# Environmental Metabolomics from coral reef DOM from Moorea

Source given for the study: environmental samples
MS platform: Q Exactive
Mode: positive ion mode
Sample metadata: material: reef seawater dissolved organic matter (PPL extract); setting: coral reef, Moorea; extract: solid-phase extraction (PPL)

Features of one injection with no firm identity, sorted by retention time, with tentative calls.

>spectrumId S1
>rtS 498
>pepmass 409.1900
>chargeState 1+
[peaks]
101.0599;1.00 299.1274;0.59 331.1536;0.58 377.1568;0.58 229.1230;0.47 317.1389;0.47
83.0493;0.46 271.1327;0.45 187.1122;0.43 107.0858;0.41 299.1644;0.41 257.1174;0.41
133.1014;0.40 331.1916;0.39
Reads as calcium adduct ion (CaC17H36NO5Cl+).

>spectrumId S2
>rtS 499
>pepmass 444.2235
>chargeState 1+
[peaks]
395.1680;1.00 317.1382;0.90(C18H21O5+ (C3H13NO4 lost)) 377.1573;0.86 349.1649;0.86(C19H25O6+ (C2H9NO3 lost)) 289.1429;0.72 335.1495;0.67(C18H23O6+ (C3H11NO3 lost))
257.1174;0.64 363.1435;0.64(C19H23O7+ (C2H11NO2 lost)) 345.1336;0.57(C19H21O6+ (C2H13NO3 lost)) 409.1798;0.57 367.1774;0.56 331.1541;0.55(C19H23O5+ (C2H11NO4 lost))
215.1066;0.54(C14H15O2+) 303.1223;0.51
The ion is C21H34NO9+.

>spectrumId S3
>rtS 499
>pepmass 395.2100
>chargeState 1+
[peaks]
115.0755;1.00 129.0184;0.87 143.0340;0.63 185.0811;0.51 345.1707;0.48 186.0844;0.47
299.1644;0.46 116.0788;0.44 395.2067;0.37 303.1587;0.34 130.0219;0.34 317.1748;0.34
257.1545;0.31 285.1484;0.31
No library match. Formula: undetermined. By mass alone: 143.0340 C6H7O4+, 129.0184 C5H5O4+, 115.0755 C6H11O2+.

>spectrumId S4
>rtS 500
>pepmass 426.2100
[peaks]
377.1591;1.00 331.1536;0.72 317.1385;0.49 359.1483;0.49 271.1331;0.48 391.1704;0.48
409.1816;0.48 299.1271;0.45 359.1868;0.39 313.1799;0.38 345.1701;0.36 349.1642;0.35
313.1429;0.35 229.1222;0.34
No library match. Formula: undetermined.

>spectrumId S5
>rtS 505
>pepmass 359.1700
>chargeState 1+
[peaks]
171.0290;1.00(C7H7O5+ (C10H20O3 lost)) 139.0026;0.80 157.0133;0.76(C6H5O5+) 299.1507;0.42 281.1534;0.17 133.1007;0.17(C10H13+)
341.1759;0.17 107.0856;0.17(C8H11+) 171.1168;0.16(C13H15+ (C4H12O8 lost)) 327.1586;0.16 159.1173;0.14(C12H15+) 95.0856;0.14(C7H11+)
203.1068;0.14 183.1171;0.14(C14H15+ (C3H12O8 lost))
Likely formula C17H26O8 ([M+H]+, ion C17H27O8+).

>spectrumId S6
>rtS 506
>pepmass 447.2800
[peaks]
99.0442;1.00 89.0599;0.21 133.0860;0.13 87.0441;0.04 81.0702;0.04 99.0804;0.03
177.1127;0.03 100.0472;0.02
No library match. Formula: undetermined. By mass alone: 133.0860 C6H13O3+, 99.0442 C5H7O2+, 89.0599 C4H9O2+.

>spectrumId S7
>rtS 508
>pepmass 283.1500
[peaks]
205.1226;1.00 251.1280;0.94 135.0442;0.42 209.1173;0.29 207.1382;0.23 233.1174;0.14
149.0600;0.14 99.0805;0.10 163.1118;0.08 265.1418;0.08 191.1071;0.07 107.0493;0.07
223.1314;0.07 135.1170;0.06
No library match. Formula: undetermined. By mass alone: 99.0805 C6H11O+.

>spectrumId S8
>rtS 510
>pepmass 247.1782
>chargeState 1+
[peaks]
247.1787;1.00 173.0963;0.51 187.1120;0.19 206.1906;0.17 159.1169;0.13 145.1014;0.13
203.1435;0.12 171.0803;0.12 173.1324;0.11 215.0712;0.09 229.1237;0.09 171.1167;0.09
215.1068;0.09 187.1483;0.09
The ion is C13H24N2NaO+. This ion alone may not settle the call.

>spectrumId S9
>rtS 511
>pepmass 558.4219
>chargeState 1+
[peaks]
117.0912;1.00(C6H13O2+) 175.1332;0.44(C9H19O3+) 233.1752;0.19(C12H25O4+) 115.0756;0.18(C6H11O2+) 447.3472;0.08 99.0804;0.05(C6H11O+)
99.0443;0.05(C5H7O2+) 101.0963;0.05(C6H13O+) 97.0649;0.05(C6H9O+) 119.0857;0.03 291.2158;0.03 448.3489;0.03
89.0599;0.03 372.2169;0.03
[M+NH4]+ of C27H56O10; best candidate, uncertain: PPG (9), CC(O)COC(C)COC(C)COC(C)COC(C)COC(C)COC(C)COC(C)COC(C)CO.
Candidates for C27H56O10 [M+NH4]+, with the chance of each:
- PPG (9), CC(O)COC(C)COC(C)COC(C)COC(C)COC(C)COC(C)COC(C)COC(C)CO 66%
- not listed 34%

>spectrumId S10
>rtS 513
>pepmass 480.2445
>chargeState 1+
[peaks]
99.0442;1.00(C5H7O2+) 155.0706;0.72(C8H11O3+) 462.2884;0.29 445.2327;0.27(C21H35NO9+•) 87.0443;0.26(C4H7O2+) 101.0599;0.21(C5H9O2+)
447.3467;0.19 173.0811;0.19(C8H13O4+) 463.2367;0.17 109.0648;0.16(C7H9O+) 385.1639;0.15 431.1647;0.15
135.0808;0.15(C9H11O+) 413.1969;0.15
Best ion formula, uncertain: C21H38NO11+.

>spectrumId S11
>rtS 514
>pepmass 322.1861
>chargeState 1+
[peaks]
129.0182;1.00(C5H5O4+ (C9H23NO3 lost)) 185.0809;0.61 157.0133;0.55(C6H5O5+ (C8H23NO2 lost)) 139.0026;0.24 147.0289;0.12(C5H7O5+ (C9H21NO2 lost)) 231.0864;0.08
213.0758;0.08 259.1538;0.08(C13H23O5+ (CH5NO2 lost)) 203.0914;0.07(C9H15O5+ (C5H13NO2 lost)) 175.0238;0.04(C6H7O6+ (C8H21NO lost)) 111.0077;0.04
[M+NH4]+ of C14H24O7; a weak lead is 1,3-Dibutyl citrate, CCCCOC(=O)CC(O)(CC(=O)OCCCC)C(=O)O or something close to it. Class: Carboxylic acids and derivatives.
Candidates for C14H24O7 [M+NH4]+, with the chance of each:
- 1,3-Dibutyl citrate, CCCCOC(=O)CC(O)(CC(=O)OCCCC)C(=O)O 28%
- 5-butoxy-3-butoxycarbonyl-3-hydroxy-5-oxopentanoic acid, CCCCOC(=O)CC(O)(CC(=O)O)C(=O)OCCCC 9%
- not listed 63%

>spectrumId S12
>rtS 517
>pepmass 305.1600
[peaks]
113.0598;1.00(C6H9O2+ (C8H16O5 lost)) 129.0183;0.71(C5H5O4+ (C9H20O3 lost)) 114.0632;0.69 157.0134;0.23(C6H5O5+ (C8H20O2 lost)) 185.0811;0.22(C9H13O4+ (C5H12O3 lost)) 139.0027;0.12
147.0290;0.03 111.0078;0.03 147.0441;0.02
[M+H]+ of C14H24O7; a weak lead is 1,3-Dibutyl citrate, CCCCOC(=O)CC(O)(CC(=O)OCCCC)C(=O)O or something close to it. Class: Carboxylic acids and derivatives.
Candidates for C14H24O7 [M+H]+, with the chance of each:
- 5-butoxy-3-butoxycarbonyl-3-hydroxy-5-oxopentanoic acid, CCCCOC(=O)CC(O)(CC(=O)O)C(=O)OCCCC 18%
- 1,3-Dibutyl citrate, CCCCOC(=O)CC(O)(CC(=O)OCCCC)C(=O)O 10%
- CCCCOC(=O)CC(O)(CC(=O)OCC)C(=O)OCC 8%
- not listed 64%

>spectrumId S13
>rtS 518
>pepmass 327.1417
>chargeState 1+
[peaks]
327.1432;1.00(C14H24NaO7+ (precursor)) 309.2402;0.39 171.0656;0.34(C8H11O4+ (C6H13NaO3 lost)) 217.1228;0.34 235.1319;0.25 249.1482;0.22
189.1281;0.19(C13H17O+ (CH7NaO6 lost)) 295.1530;0.18 133.1013;0.18(C10H13+ (C4H11NaO7 lost)) 277.1446;0.18 175.1123;0.17(C12H15O+ (C2H9NaO6 lost)) 95.0856;0.16(C7H11+)
121.1013;0.15(C9H13+) 231.1379;0.14
Likely formula C14H24O7 ([M+Na]+, ion C14H24NaO7+). Class: Carboxylic acids and derivatives. This ion alone may not settle the call.

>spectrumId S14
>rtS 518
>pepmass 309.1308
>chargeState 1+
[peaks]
309.1314;1.00(C14H22NaO6+ (precursor)) 227.1323;0.11 277.1439;0.06 145.0545;0.06 231.1382;0.05 217.1232;0.04(C14H17O2+ (H5NaO4 lost))
259.1333;0.04 171.1171;0.04(C13H15+ (CH7NaO6 lost)) 249.1484;0.04 189.1275;0.03(C13H17O+ (CH5NaO5 lost)) 203.1071;0.03(C13H15O2+ (CH7NaO4 lost)) 133.1013;0.03(C10H13+ (C4H9NaO6 lost))
145.1010;0.03(C11H13+ (C3H9NaO6 lost)) 157.1015;0.03(C12H13+ (C2H9NaO6 lost))
Likely formula C14H22O6 ([M+Na]+, ion C14H22NaO6+). This scan alone may not settle the call.

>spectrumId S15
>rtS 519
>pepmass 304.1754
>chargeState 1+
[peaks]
113.0598;1.00(C6H9O2+ (C8H17NO4 lost)) 223.1128;0.07 147.0441;0.06(C9H7O2+ (C5H19NO4 lost)) 286.2525;0.03 134.0964;0.03 263.1626;0.03
287.1277;0.03 241.1229;0.03
[M+NH4]+ of C14H22O6; best candidate, uncertain: C=C(C)C(=O)OCCOCCOCCOC(=O)C(=C)C.
Candidates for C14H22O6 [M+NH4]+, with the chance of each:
- C=C(C)C(=O)OCCOCCOCCOC(=O)C(=C)C 69%
- not listed 31%

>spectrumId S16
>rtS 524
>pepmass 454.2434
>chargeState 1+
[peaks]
405.1943;1.00 387.1823;0.69 359.1857;0.67(C21H27O5+ (C2H9NO3 lost)) 327.1590;0.52(C20H23O4+ (C3H13NO4 lost)) 345.1709;0.51(C20H25O5+ (C3H11NO3 lost)) 419.2093;0.49
341.1755;0.47(C21H25O4+ (C2H11NO4 lost)) 299.1642;0.44 313.1436;0.38 355.1549;0.38(C21H23O5+ (C2H13NO3 lost)) 271.1700;0.38(C18H23O2+ (C5H13NO6 lost)) 309.1479;0.37(C20H21O3+ (C3H15NO5 lost))
437.2252;0.36 257.1540;0.33(C17H21O2+ (C6H15NO6 lost))
Likely formula C23H32O8 ([M+NH4]+, ion C23H36NO8+).

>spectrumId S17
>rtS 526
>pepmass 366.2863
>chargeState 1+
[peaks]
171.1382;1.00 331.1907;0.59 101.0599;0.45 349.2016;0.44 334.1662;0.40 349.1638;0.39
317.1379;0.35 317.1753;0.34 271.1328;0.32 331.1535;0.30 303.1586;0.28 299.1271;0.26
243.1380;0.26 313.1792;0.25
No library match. Formula: undetermined. By mass alone: 101.0599 C5H9O2+.

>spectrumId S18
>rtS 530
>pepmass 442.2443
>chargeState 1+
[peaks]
393.1946;1.00 375.1816;0.84(C21H27O6+ (CH9NO2 lost)) 347.1860;0.66(C20H27O5+ (C2H9NO3 lost)) 193.0858;0.65(C11H13O3+) 315.1590;0.64(C19H23O4+ (C3H13NO4 lost)) 407.2096;0.58
329.1749;0.52(C20H25O4+ (C2H11NO4 lost)) 333.1695;0.52(C19H25O5+ (C3H11NO3 lost)) 343.1545;0.50(C20H23O5+ (C2H13NO3 lost)) 273.1485;0.47 283.1325;0.46 361.1648;0.45(C20H25O6+ (C2H11NO2 lost))
269.1532;0.44 287.1639;0.43
Likely formula C22H32O8 ([M+NH4]+, ion C22H36NO8+).

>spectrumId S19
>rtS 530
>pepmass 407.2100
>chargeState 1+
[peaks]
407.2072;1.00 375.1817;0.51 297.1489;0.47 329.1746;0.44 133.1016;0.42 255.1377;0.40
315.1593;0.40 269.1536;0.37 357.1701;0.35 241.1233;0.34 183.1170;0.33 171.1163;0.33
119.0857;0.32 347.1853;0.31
Reads as calcium adduct ion (CaC16H36N4O3Cl+).

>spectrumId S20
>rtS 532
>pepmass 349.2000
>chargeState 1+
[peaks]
257.1537;1.00(C17H21O2+ (C3H8O3 lost)) 331.1905;0.76(C20H27O4+ (H2O lost)) 349.2014;0.76(C20H29O5+ (precursor)) 229.1229;0.64(C15H17O2+ (C5H12O3 lost)) 219.1017;0.54(C13H15O3+ (C7H14O2 lost)) 271.1694;0.50(C18H23O2+ (C2H6O3 lost))
285.1850;0.50(C19H25O2+ (CH2O2 + H2O lost)) 203.1066;0.47(C13H15O2+ (C7H14O3 lost)) 211.1483;0.46(C16H19+ (C4H10O5 lost)) 275.1644;0.40(C17H23O3+ (C3H6O2 lost)) 107.0858;0.38(C8H11+) 193.0861;0.38(C11H13O3+ (C9H16O2 lost))
183.1166;0.38(C14H15+ (C6H14O5 lost)) 187.1120;0.38(C13H15O+ (C7H14O4 lost))
Likely formula C20H28O5 ([M+H]+, ion C20H29O5+).

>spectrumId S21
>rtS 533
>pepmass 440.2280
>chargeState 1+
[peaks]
391.1729;1.00 345.1704;0.66(C20H25O5+ (C2H9NO3 lost)) 405.1883;0.61 313.1433;0.59(C19H21O4+ (C3H13NO4 lost)) 373.1633;0.59 331.1541;0.58(C19H23O5+ (C3H11NO3 lost))
271.1332;0.49 267.1382;0.41 373.2063;0.40 285.1487;0.39 327.1586;0.38(C20H23O4+ (C2H11NO4 lost)) 423.2014;0.38(C22H31O8+ (NH3 lost))
363.1795;0.36(C20H27O6+ (C2H7NO2 lost)) 243.1391;0.35(C16H19O2+ (C6H15NO6 lost))
Likely formula C22H30O8 ([M+NH4]+, ion C22H34NO8+).

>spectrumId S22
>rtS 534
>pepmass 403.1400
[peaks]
373.0924;1.00(C19H17O8+ (C2H6 lost)) 403.1341;0.99 129.0184;0.19(C5H5O4+) 388.1162;0.19(C20H20O8+•) 112.1123;0.16 217.1229;0.15(C14H17O2+ (C7H6O6 lost))
171.1171;0.13(C13H15+) 185.0812;0.10(C9H13O4+) 157.0134;0.10(C6H5O5+) 371.2787;0.09 107.0856;0.08(C8H11+) 327.2870;0.08
157.1011;0.08(C12H13+) 327.0870;0.08(C18H15O6+ (C3H8O2 lost))
Likely formula C21H22O8 ([M+H]+, ion C21H23O8+). Class: Flavonoids.
Candidates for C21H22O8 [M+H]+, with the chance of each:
- Hexamethylquercetagetin, COc1ccc(-c2oc3cc(OC)c(OC)c(OC)c3c(=O)c2OC)cc1OC 6%
- COc1ccc(OC)c(-c2cc(=O)c3c(OC)c(OC)c(OC)c(OC)c3o2)c1 5%
- not listed 89%

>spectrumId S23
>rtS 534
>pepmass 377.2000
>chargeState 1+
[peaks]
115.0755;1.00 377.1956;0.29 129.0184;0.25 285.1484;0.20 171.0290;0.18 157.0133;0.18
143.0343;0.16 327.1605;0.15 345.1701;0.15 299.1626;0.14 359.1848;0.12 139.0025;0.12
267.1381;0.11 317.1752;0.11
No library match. Formula: undetermined. By mass alone: 171.0290 C7H7O5+, 157.0133 C6H5O5+, 143.0343 C6H7O4+, 129.0184 C5H5O4+, 115.0755 C6H11O2+.

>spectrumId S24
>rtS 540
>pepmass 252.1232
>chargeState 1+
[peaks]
252.1235;1.00(C13H18NO4+ (precursor)) 196.0606;0.87(C9H10NO4+ (C4H8 lost)) 224.0921;0.85(C11H14NO4+ (C2H4 lost)) 220.1416;0.04 217.1592;0.04 178.0502;0.04(C9H8NO3+ (C4H10O lost))
160.1205;0.03 178.1308;0.03 234.1573;0.02
[M+H]+ of C13H17NO4, probably CCOC(=O)c1cc(C(=O)OCC)c(C)nc1C. Class: Pyridines and derivatives.
Candidates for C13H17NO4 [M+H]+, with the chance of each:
- CCOC(=O)c1cc(C(=O)OCC)c(C)nc1C 73%
- diethyl 2-ethylpyridine-3,5-dicarboxylate, CCOC(=O)c1cnc(CC)c(C(=O)OCC)c1 8%
- not listed 19%

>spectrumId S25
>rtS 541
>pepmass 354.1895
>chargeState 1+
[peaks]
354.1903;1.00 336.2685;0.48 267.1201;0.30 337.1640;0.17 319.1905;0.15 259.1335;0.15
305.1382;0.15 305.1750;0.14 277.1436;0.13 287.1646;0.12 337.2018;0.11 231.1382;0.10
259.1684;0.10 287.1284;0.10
Best ion formula, uncertain: C16H29NNaO6+. This scan alone may not settle the call.

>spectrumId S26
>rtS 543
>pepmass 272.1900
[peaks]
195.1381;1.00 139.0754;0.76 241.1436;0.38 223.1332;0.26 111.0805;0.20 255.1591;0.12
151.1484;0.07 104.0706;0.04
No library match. Formula: undetermined. By mass alone: 151.1484 C11H19+.

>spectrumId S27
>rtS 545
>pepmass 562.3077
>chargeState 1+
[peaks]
117.0912;1.00(C6H13O2+) 104.9829;0.45 115.0755;0.45(C6H11O2+) 175.1332;0.41(C9H19O3+) 527.2716;0.33(C24H47O8S2+ (H2O + NH3 lost)) 233.1748;0.17(C12H25O4+)
447.3474;0.13 161.0091;0.10 97.0648;0.10(C6H9O+) 99.0805;0.09(C6H11O+) 89.0598;0.08(C4H9O2+) 145.0144;0.08(C6H9S2+)
87.0442;0.07(C4H7O2+) 295.1040;0.07(C12H23O4S2+)
Best ion formula, uncertain: C24H52NO9S2+.

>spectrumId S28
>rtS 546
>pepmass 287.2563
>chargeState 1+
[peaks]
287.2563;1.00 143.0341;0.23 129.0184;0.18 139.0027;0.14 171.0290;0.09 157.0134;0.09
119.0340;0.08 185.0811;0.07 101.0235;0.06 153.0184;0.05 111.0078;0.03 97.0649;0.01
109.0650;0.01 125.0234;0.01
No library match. Formula: undetermined.

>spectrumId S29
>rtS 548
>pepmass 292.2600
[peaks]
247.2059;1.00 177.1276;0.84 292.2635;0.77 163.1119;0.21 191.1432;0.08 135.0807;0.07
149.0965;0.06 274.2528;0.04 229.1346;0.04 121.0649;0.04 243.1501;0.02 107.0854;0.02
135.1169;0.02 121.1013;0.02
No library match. Formula: undetermined.
